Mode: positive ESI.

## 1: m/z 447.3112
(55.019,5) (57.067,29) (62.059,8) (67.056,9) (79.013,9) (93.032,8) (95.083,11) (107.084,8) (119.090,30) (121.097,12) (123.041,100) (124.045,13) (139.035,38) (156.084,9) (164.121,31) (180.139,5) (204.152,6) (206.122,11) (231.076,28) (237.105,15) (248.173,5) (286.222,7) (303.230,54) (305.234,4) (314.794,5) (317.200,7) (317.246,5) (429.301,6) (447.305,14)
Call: Low-mass fragments fit 67.056 C5H7+, 62.059 C2H8NO+, 55.019 C3H3O+. RT = 237 s

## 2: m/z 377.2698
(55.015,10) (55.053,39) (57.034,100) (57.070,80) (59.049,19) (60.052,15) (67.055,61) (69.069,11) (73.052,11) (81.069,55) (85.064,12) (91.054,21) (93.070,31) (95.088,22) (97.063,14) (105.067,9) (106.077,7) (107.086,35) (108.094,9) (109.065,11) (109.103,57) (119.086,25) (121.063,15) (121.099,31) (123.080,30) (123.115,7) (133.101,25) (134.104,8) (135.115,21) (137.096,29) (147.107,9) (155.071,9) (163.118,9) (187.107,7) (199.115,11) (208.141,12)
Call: Ion formula probably C23H37O4+. RT = 256 s.
Peak formulas, by exact mass: 55.053 C4H7+; 57.034 C3H5O+; 57.070 C4H9+; 59.049 C3H7O+; 67.055 C5H7+; 69.069 C5H9+; 81.069 C6H9+; 85.064 C5H9O+; 91.054 C7H7+; 93.070 C7H9+; 97.063 C6H9O+; 107.086 C8H11+; 109.065 C7H9O+; 119.086 C9H11+; 121.063 C8H9O+; 123.080 C8H11O+; 133.101 C10H13+; 135.115 C10H15+; 137.096 C9H13O+; 155.071 C8H11O3+

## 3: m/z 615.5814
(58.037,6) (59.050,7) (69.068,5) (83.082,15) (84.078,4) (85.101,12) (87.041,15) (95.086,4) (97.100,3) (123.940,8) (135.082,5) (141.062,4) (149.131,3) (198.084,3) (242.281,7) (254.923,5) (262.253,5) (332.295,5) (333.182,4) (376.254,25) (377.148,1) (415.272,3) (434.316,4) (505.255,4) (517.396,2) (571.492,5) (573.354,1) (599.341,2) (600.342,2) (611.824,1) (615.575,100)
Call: Ion formula probably C38H76N2NaO2+. Another ion of the same compound would help confirm this. RT = 291 s

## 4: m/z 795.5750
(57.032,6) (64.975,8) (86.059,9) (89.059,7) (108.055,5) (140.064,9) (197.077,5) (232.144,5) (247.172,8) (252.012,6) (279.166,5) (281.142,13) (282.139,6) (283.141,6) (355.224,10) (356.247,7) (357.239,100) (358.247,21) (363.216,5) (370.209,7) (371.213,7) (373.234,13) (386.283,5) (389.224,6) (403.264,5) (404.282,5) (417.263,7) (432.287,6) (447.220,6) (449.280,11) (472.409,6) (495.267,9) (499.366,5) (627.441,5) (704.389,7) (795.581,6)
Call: Low-mass fragments fit 89.059 C4H9O2+, 86.059 C4H8NO+, 57.032 C3H5O+. RT = 280 s

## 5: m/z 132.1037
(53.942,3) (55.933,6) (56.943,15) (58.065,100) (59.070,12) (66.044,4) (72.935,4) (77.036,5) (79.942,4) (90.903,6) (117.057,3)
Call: C6H14NO2+; most likely C6H13NO2 as [M+H]+. No structure assigned. RT = 373 s.
Peak formulas, by exact mass: 58.065 C3H8N+ loss of C3H6O2

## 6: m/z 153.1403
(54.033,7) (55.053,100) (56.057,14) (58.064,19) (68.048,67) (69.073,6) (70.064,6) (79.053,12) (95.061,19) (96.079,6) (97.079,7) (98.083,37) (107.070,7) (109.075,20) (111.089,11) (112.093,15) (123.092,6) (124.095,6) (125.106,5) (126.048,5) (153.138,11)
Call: Low-mass fragments fit 123.092 C7H11N2+, 95.061 C5H7N2+. RT = 266 s

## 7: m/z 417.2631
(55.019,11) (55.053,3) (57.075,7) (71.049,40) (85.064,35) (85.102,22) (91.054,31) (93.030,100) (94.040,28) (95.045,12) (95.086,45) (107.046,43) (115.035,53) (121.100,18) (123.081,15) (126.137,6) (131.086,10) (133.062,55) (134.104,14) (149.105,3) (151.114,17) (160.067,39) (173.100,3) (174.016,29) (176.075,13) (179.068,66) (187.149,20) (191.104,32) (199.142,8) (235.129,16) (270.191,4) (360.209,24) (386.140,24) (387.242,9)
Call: Ion formula probably C25H37O5+. This scan alone may not settle the call. Much of the strong signal is not assigned to this ion. RT = 255 s

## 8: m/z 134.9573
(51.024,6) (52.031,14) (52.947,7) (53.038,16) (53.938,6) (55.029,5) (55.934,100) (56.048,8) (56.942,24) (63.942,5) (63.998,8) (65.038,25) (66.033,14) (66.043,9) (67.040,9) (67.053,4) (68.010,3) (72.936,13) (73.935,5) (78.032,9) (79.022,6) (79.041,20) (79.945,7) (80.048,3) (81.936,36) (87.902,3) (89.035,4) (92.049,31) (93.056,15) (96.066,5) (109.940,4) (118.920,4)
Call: Unknown. RT = 389 s

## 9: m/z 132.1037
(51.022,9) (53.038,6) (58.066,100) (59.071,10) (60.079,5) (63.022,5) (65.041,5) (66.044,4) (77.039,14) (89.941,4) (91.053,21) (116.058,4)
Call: Low-mass fragments fit 58.066 C3H8N+. RT = 238 s

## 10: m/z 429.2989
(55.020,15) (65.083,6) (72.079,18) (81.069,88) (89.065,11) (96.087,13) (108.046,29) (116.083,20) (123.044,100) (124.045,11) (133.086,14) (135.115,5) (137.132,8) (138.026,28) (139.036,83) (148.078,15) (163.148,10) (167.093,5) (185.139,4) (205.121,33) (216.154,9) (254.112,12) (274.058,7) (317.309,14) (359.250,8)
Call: Low-mass fragments fit 137.132 C10H17+, 72.079 C4H10N+. RT = 271 s

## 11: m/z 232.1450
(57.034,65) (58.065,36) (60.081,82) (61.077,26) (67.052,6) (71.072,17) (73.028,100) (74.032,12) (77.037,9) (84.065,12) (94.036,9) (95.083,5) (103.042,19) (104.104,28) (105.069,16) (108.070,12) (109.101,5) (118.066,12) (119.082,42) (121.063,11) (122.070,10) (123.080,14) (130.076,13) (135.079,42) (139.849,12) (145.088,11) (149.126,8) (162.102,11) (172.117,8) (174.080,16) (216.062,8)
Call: Low-mass fragments fit 118.066 C8H8N+, 61.077 C2H9N2+, 60.081 C3H10N+, 58.065 C3H8N+, 57.034 C3H5O+. Formula candidates: C13H18N3O+ (score 0.14, explains 75%). RT = 252 s

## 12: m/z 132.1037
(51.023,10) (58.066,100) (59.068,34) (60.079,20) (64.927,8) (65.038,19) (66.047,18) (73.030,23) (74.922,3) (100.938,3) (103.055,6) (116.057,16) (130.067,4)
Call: Neutral losses: C3H9N to 73.030. Low-mass fragments fit 73.030 C3H5O2+, 58.066 C3H8N+. RT = 321 s

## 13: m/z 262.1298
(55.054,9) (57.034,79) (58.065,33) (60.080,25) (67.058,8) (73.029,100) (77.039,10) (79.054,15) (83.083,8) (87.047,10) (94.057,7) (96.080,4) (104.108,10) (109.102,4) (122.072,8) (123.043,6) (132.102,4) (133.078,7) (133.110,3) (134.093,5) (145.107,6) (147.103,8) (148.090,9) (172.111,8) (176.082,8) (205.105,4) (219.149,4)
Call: Low-mass fragments fit 145.107 C5H13N4O+, 104.108 C5H14NO+, 79.054 C6H7+, 77.039 C6H5+, 73.029 C3H5O2+, 60.080 C3H10N+, 58.065 C3H8N+, 57.034 C3H5O+, 55.054 C4H7+. Formula candidates: C12H16N5O2+ (score 0.15, explains 74%). RT = 361 s

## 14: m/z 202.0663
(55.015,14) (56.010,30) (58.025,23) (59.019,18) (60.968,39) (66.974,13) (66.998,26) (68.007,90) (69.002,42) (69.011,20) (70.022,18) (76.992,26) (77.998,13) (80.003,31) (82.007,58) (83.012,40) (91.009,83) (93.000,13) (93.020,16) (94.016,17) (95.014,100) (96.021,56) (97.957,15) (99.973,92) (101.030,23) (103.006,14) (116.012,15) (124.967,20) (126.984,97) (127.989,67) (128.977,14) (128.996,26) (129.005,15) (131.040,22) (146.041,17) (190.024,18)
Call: Neutral losses: C6H10O4 to 56.010. Low-mass fragments fit 95.014 C5H3O2+. RT = 114 s

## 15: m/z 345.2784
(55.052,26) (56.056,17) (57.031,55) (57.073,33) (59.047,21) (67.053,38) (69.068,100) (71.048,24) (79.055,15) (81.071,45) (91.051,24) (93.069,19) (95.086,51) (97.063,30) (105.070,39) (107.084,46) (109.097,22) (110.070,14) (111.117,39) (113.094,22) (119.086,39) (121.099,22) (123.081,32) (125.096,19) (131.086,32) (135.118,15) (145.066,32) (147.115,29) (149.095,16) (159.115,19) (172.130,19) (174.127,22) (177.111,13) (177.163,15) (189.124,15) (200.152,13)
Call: Ion formula probably C23H37O2+. RT = 275 s

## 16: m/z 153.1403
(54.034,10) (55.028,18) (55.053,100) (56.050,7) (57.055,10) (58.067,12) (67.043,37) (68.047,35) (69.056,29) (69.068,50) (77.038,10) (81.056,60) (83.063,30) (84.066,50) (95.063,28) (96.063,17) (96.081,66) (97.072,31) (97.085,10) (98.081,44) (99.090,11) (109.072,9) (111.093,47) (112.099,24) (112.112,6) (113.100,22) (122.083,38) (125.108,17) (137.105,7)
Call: Neutral losses: C2H4 to 125.108, C3H6 to 111.093. Low-mass fragments fit 125.108 C7H13N2+, 112.112 C7H14N+, 96.081 C6H10N+, 56.050 C3H6N+, 54.034 C3H4N+. RT = 362 s

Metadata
Organism listed for the study: Marine sponges, algae and tunicates
Study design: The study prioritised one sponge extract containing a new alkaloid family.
Material: marine sponge n-BuOH extract
Method: UPLC-QTOF MS/MS, Agilent 6545
Extract: n-BuOH partition of EtOH extract
Dataset: Marine Specimens Lab
